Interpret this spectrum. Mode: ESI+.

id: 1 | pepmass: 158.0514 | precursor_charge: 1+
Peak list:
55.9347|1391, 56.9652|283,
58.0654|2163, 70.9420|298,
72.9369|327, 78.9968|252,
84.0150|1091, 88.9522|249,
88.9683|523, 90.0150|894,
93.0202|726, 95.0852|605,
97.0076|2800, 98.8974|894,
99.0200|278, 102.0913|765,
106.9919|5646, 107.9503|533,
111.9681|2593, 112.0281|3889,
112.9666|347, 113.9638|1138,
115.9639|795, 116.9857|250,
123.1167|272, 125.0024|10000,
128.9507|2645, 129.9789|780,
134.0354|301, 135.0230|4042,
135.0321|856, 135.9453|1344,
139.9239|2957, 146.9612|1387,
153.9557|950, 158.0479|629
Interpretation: No formula scored well. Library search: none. It comes off at 15.0 min.

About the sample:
Organism or sample type: Nasua nasua
Mass spectrometer: Q Exactive
Preparation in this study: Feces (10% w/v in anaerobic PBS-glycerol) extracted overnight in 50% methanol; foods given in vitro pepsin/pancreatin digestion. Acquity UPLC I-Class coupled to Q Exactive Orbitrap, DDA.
Method: LC-MS/MS, Q Exactive, DDA
Extract: 50% methanol
Material: feces
Dataset: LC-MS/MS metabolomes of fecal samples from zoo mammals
Tags: Feces
